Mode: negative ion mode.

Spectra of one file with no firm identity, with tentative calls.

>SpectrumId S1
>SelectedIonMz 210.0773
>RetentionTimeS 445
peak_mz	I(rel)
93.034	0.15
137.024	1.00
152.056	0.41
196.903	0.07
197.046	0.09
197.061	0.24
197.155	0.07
C10H12NO4-; most likely C10H13NO4 as [M-H]-. No structure assigned. Estimated probability 0.84.
Annotated peaks: 137.024 = C7H5O3-; 93.034 = C6H5O-

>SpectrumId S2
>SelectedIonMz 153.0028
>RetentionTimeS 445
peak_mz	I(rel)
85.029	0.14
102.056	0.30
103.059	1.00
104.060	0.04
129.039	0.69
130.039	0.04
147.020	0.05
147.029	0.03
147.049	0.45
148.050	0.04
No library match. Formula: undetermined.

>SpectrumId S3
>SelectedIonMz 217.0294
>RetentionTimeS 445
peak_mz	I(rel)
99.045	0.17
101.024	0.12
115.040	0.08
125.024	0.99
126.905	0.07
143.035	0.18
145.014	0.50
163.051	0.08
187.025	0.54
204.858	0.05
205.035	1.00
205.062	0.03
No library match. Formula: undetermined. Fragments with one fitting formula: 115.040 C5H7O3-, 101.024 C4H5O3-.

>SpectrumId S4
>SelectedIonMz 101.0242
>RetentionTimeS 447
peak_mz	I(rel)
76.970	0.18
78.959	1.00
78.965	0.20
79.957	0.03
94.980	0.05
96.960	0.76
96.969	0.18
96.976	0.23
Tentative composition C4H5O3-. Much of the strong signal is not assigned to this ion.

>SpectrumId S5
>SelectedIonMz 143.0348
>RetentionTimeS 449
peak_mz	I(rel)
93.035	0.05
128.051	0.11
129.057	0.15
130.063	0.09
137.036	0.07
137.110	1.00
Composition C6H7O4-; not identified further. Much of the strong signal is not assigned to this ion.

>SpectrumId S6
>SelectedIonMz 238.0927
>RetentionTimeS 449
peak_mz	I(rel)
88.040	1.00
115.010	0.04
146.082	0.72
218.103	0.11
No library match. Candidate ion formulas, none certain: C8H16NO7-, score 0.85. Under C8H16NO7-: assigned ions: 146.082 C6H12NO3-, 88.040 C3H6NO2-.

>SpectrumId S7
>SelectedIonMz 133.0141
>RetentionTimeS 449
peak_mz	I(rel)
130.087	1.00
Composition C4H5O5-; not identified further. Much of the strong signal is not assigned to this ion.

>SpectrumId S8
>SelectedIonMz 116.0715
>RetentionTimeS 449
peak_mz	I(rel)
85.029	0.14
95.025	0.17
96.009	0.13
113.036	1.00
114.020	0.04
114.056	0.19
Composition C5H10NO2-; not identified further. Much of the strong signal is not assigned to this ion.

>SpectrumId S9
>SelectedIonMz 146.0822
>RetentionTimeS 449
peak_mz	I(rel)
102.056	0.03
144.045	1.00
C6H12NO3-; most likely C6H13NO3 as [M-H]-. No structure assigned. Much of the strong signal is not assigned to this ion.

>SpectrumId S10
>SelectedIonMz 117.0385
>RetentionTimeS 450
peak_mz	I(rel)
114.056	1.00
Tentative composition C4H6NO3-. The selected precursor is its M+1 isotope peak.

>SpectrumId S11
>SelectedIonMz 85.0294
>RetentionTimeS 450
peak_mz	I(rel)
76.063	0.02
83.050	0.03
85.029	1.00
Tentative composition C4H5O2-. Possibly formed in the source.

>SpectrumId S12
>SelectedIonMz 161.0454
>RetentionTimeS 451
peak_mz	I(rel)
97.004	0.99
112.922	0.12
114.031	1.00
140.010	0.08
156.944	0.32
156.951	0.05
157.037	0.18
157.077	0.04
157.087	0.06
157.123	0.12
Tentative composition C6H9O5-. Much of the strong signal is not assigned to this ion.

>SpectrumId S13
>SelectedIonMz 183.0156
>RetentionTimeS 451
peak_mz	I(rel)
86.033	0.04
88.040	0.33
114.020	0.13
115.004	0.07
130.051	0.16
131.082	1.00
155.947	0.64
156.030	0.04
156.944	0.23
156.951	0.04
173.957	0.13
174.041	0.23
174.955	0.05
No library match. Formula: undetermined. Fragments with one fitting formula: 115.004 C4H3O4-, 114.020 C4H4NO3-, 88.040 C3H6NO2-.

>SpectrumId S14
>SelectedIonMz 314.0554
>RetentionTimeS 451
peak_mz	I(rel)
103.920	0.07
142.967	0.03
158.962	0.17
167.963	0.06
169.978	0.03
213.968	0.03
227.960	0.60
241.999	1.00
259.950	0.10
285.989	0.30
Likely inorganic or metal-containing ion. Estimated probability 0.65.

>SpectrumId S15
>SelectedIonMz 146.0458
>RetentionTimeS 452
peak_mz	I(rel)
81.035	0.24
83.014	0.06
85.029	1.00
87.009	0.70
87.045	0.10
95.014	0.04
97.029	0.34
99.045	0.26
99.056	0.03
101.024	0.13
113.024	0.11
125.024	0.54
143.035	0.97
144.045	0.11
Composition C5H8NO4-; not identified further.

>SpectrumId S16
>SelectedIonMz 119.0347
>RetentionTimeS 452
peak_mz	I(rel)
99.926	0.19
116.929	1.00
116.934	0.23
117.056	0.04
Composition C4H7O4-; not identified further. Much of the strong signal is not assigned to this ion.

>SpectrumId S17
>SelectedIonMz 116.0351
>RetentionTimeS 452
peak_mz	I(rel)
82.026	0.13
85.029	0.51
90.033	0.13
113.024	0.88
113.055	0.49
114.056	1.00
Tentative composition C4H6NO3-. Much of the strong signal is not assigned to this ion.

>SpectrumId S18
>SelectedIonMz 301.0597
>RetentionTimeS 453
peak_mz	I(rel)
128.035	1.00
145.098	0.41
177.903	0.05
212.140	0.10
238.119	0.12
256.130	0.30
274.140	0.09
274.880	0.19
Tentative composition C12H14ClN2O5-.

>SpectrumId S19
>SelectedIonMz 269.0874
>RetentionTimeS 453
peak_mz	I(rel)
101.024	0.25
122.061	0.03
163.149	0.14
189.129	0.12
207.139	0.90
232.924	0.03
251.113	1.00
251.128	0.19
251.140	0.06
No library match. Formula: undetermined. Fragments with one fitting formula: 101.024 C4H5O3-.

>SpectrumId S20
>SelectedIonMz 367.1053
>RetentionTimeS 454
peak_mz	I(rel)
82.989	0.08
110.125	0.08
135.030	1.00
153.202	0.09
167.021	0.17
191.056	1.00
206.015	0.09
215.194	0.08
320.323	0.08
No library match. Candidate ion formulas, none certain: C14H23O9S-, score 0.09.

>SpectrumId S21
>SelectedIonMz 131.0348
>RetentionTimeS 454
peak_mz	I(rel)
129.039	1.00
Tentative composition C5H7O4-. This ion alone may not settle the call. Much of the strong signal is not assigned to this ion.

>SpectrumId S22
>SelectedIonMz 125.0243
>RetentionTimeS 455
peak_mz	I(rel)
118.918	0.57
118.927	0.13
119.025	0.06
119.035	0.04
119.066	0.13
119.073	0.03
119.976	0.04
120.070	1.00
Tentative composition C6H5O3-. Much of the strong signal is not assigned to this ion.
